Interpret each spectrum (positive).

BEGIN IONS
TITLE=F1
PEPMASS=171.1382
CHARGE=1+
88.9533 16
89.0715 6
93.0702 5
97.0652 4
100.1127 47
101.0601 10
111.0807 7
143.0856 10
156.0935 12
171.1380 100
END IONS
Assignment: Ion C10H19O2+, likely [M+H]+ of C10H18O2; structure open. Elutes at 5.7 min.

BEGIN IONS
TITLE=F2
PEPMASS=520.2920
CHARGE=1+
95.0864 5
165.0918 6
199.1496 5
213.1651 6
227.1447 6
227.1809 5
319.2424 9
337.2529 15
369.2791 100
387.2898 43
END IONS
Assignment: Ion C25H46NO8S+, likely [M+NH4]+ of C25H42O8S; structure open. Elutes at 6.8 min.

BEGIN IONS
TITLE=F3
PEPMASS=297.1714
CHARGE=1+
163.0760 7 C10H11O2+
181.0861 13 C10H13O3+
205.1225 35 C13H17O2+
221.1539 15 C14H21O2+
223.1007 7
223.1330 100 C13H19O3+
237.0914 8
247.1694 7
248.1733 8
265.1436 79 C15H21O4+
END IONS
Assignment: Ion C16H25O5+, likely [M+H]+ of C16H24O5; structure open. Estimated probability 0.89. Elutes at 5.8 min.

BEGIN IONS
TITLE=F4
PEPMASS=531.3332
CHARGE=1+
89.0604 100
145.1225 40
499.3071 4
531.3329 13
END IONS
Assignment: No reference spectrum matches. Candidate ion formulas, none certain: C31H47O7+ (score 0.24, explains 68%). Fragments with one fitting formula: 89.0604 C4H9O2+. Often a marker: 89.0604 (polyethylene glycol unit); isomers are possible. Elutes at 6.3 min.

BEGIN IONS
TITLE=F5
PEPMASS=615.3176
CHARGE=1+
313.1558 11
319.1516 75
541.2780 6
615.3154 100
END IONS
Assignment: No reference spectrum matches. Candidate ion formulas, none certain: C28H53N2NaO7PS+ (score 0.08, explains 85%). Elutes at 5.7 min.

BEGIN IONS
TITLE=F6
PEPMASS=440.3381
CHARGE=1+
93.0704 15 C7H9+
95.0863 16 C7H11+
119.0859 15 C9H11+
133.1017 20 C10H13+
159.1177 14 C12H15+
319.2425 14
337.2528 14 C24H33O+
369.2792 100 C25H37O2+
373.1997 15
387.2909 43 C25H39O3+
END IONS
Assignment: [M+NH4]+ of C25H42O5; probably Cholic Acid, Methyl Ester, COC(=O)CCC(C)C1CCC2C3C(O)CC4CC(O)CCC4(C)C3CC(O)C12C or a near isomer. Estimated probability 0.90. Elutes at 5.5 min.
Structure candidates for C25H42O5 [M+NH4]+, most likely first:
  Cholic Acid, Methyl Ester, COC(=O)CCC(C)C1CCC2C3C(O)CC4CC(O)CCC4(C)C3CC(O)C12C 0.27
  CC(CC(C)C1CCC2C3C(O)CC4CC(O)CCC4(C)C3CC(O)C12C)C(=O)O 0.06
  COC(=O)CCC(C)C1CC(O)C2C3C(O)CC4CC(O)CCC4(C)C3CCC12C 0.03
  none of these 0.64

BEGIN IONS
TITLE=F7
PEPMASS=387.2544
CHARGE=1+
95.0862 15 C7H11+
107.0861 12 C8H11+
109.1017 11 C8H13+
173.1332 12 C13H17+
215.1796 87 C16H23+
227.1798 55 C17H23+
261.1852 100 C17H25O2+
273.1851 71 C18H25O2+
297.2574 15 C22H33+
387.2570 15 precursor
END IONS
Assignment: Ion formula probably C24H35O4+. Estimated probability 0.77. Elutes at 6.4 min.

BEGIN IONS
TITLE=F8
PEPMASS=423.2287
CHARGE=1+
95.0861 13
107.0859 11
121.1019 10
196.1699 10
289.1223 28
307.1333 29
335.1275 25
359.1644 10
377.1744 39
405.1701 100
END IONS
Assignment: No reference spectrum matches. No confident formula. Fragments with one fitting formula: 121.1019 C9H13+, 107.0859 C8H11+, 95.0861 C7H11+. Elutes at 6.3 min.

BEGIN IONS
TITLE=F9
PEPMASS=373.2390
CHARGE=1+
251.1795 32 C19H23+
277.1946 13
279.1747 12 C20H23O+
295.2063 44 C21H27O+
297.1850 52 C20H25O2+
305.1902 16 C22H25O+
323.2006 71 C22H27O2+
341.1745 16
341.2115 100 C22H29O3+
373.2391 29 precursor
END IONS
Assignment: Ion formula probably C23H33O4+. This spectrum alone may not be enough to confirm it. Estimated probability 0.54. Elutes at 6.2 min.

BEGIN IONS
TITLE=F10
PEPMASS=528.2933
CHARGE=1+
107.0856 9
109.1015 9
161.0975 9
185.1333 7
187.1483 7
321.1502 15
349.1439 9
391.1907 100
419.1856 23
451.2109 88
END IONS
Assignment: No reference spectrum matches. No confident formula. Fragments with one fitting formula: 109.1015 C8H13+, 107.0856 C8H11+. Elutes at 6.5 min.

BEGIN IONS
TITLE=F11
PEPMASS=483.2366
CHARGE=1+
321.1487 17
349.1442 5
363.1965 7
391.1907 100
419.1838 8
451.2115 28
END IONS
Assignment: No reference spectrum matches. Candidate ion formulas, none certain: C28H35O7+ (score 0.51, explains 88%). Under C28H35O7+: fragment formulas: 451.2115 C27H31O6+, 391.1907 C25H27O4+, 363.1965 C24H27O3+, 349.1442 C22H21O4+, 321.1487 C21H21O3+. Precursor loses CH4O to 451.2115. Elutes at 6.6 min.

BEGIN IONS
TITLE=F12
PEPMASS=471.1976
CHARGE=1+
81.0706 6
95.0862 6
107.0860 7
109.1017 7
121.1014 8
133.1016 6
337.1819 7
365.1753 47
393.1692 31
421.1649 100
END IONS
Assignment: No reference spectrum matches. Candidate ion formulas, none certain: C24H32NaO8+ (score 0.17, explains 96%). Fragments with one fitting formula: 133.1016 C10H13+, 121.1014 C9H13+, 109.1017 C8H13+, 107.0860 C8H11+, 95.0862 C7H11+, 81.0706 C6H9+. Elutes at 5.7 min.

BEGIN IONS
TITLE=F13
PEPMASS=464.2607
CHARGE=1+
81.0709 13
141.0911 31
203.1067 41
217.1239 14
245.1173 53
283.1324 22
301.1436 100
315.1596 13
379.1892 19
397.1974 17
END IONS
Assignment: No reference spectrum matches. No confident formula. Fragments with one fitting formula: 81.0709 C6H9+. Elutes at 5.8 min.

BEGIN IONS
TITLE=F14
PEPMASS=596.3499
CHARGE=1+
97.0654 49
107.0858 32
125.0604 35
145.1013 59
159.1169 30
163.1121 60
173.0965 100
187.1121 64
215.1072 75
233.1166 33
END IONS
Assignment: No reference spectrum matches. No confident formula. Fragments with one fitting formula: 159.1169 C12H15+, 145.1013 C11H13+, 125.0604 C7H9O2+, 107.0858 C8H11+, 97.0654 C6H9O+. Elutes at 4.9 min.

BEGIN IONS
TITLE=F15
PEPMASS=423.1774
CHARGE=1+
95.0861 9 C7H11+
133.1016 6 C10H13+
149.0239 10 C8H5O3+
289.1220 25 C18H18NaO2+
307.1331 25
335.1280 31
359.1656 16
377.1753 38 C22H26NaO4+
405.1696 100 C23H26NaO5+
423.1794 16 precursor
END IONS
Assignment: Ion formula probably C23H28NaO6+. Estimated probability 0.66. Elutes at 6.3 min.

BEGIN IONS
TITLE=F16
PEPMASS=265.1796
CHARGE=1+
172.1414 43
177.1277 29 C12H17O+
187.1488 28 C14H19+
191.1070 100 C12H15O2+
191.1442 24 C13H19O+
205.1230 34 C13H17O2+
205.1588 34 C14H21O+
233.1187 23
233.1540 78 C15H21O2+
265.1808 36 precursor
END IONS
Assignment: Ion C16H25O3+, likely [M+H]+ of C16H24O3; structure open. Estimated probability 0.86. Elutes at 5.7 min.

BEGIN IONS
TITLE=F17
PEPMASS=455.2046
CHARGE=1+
95.0861 4 C7H11+
107.0860 6 C8H11+
109.1015 5 C8H13+
119.0859 4 C9H11+
133.1016 6 C10H13+
349.1802 11
377.1752 32
395.1855 100 C22H28NaO5+
405.1695 14
423.1800 21 C23H28NaO6+
END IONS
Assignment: Ion C24H32NaO7+, likely [M+Na]+ of C24H32O7; structure open. Estimated probability 0.72. Elutes at 6.0 min.
Structure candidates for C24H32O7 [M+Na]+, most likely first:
  Atranone F, CC(=O)OC1C(C)=CCC2C(C(C)C)=CC(=O)OC2(C)CCC(C)=C2OC(=O)CC21O 0.06
  Gelomulide O, CC(=O)OC1CC(OC(C)=O)C2(C)C(CCC34OC3C3=C(C)C(=O)OC3CC42)C1(C)C 0.04
  none of these 0.90

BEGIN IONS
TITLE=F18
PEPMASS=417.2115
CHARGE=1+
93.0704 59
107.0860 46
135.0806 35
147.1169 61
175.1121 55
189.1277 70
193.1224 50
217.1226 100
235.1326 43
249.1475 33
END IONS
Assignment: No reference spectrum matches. Candidate ion formulas, none certain: C20H33O9+ (score 0.86, explains 90%). If right, neutral C20H32O9, [M+H]+. Under C20H33O9+: assigned ions: 217.1226 C14H17O2+, 193.1224 C12H17O2+, 189.1277 C13H17O+, 175.1121 C12H15O+, 147.1169 C11H15+, 135.0806 C9H11O+, 107.0860 C8H11+, 93.0704 C7H9+. Elutes at 5.0 min.

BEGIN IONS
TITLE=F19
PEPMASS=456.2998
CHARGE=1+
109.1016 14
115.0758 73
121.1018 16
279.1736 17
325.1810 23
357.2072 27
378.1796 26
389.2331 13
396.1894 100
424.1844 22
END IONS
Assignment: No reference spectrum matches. No confident formula. Fragments with one fitting formula: 121.1018 C9H13+, 115.0758 C6H11O2+, 109.1016 C8H13+. Elutes at 5.9 min.

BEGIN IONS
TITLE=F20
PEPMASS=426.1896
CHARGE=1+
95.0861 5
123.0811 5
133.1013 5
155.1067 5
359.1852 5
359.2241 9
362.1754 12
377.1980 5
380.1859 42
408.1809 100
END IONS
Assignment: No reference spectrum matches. Candidate ion formulas, none certain: C24H28NO6+ (score 0.57, explains 87%); C17H33NO9P+ (score 0.31, explains 88%); C22H29NNaO6+ (score 0.09, explains 91%). If right, neutral C24H27NO6, [M+H]+. Under C24H28NO6+: fragment formulas: 408.1809 C24H26NO5+, 380.1859 C23H26NO4+, 362.1754 C23H24NO3+, 359.1852 C21H27O5+, 155.1067 C9H15O2+, 133.1013 C10H13+, 123.0811 C8H11O+, 95.0861 C7H11+. Precursor loses H2O to 408.1809, CH2O2 to 380.1859, CH2O2 + H2O to 362.1754. Elutes at 5.3 min.

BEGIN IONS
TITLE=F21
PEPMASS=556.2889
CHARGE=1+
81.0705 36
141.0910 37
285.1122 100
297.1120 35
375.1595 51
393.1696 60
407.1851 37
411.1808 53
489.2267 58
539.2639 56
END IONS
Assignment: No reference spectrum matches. No confident formula. Precursor loses NH3 to 539.2639. Fragments with one fitting formula: 81.0705 C6H9+. Elutes at 5.9 min.

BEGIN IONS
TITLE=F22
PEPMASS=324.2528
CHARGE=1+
145.1014 9 C11H13+
159.1169 10 C12H15+
191.1067 9
201.1640 15
205.1223 6
243.1382 4
247.1694 100 C16H23O2+
275.1642 6
279.1956 20 C17H27O3+
END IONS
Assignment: Ion C19H34NO3+, likely [M+NH4]+ of C19H30O3; structure open. Estimated probability 0.87. Elutes at 6.2 min.

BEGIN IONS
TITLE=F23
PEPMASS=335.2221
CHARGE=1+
95.0861 33 C7H11+
133.1012 34 C10H13+
147.1170 28 C11H15+
225.1637 33 C17H21+
243.1746 38 C17H23O+
257.1903 26 C18H25O+
267.1743 51 C19H23O+
285.1845 100
317.2126 28 C20H29O3+
335.2202 27 precursor
END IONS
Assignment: Ion formula C20H31O4+; adduct and structure open. Estimated probability 1.00. Elutes at 6.1 min.

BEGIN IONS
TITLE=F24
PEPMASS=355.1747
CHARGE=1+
93.0705 82 C7H9+
95.0862 32 C7H11+
121.0651 36 C8H9O+
135.1171 33 C10H15+
151.1120 42 C10H15O+
159.1171 35 C12H15+
177.1276 61 C12H17O+
195.1381 50 C12H19O2+
237.1485 50 C14H21O3+
255.1593 100 C14H23O4+
END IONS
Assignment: Ion formula probably C18H27O7+. This ion alone may not settle the call. Estimated probability 0.64. Elutes at 4.8 min.

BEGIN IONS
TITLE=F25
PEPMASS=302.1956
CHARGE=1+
151.0755 51 C9H11O2+
175.1121 37 C12H15O+
193.0862 44
193.1226 43 C12H17O2+
203.1069 37 C13H15O2+
207.1383 35 C13H19O2+
221.1169 30
235.1330 71 C14H19O3+
253.1079 28
253.1440 100 C14H21O4+
END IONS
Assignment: Ion formula probably C15H28NO5+. Estimated probability 0.82. Elutes at 4.7 min.

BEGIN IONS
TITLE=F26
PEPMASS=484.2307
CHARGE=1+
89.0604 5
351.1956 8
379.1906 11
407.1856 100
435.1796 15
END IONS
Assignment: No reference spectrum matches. Candidate ion formulas, none certain: C25H35NNaO7+ (score 0.23, explains 94%). Fragments with one fitting formula: 89.0604 C4H9O2+. Elutes at 6.1 min.

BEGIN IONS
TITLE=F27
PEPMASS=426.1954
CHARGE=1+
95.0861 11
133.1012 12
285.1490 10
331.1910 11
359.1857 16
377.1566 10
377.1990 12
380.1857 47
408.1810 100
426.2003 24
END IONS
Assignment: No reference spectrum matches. No confident formula. Fragments with one fitting formula: 133.1012 C10H13+, 95.0861 C7H11+. Elutes at 5.3 min.

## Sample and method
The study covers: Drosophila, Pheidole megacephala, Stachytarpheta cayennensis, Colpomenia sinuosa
Instrument: Q Exactive
Latitude and longitude as deposited: 21.64 N, 158.06 W
Extract: methanol (100%)
Method: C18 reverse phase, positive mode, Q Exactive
Material: seawater dissolved organic matter
Title: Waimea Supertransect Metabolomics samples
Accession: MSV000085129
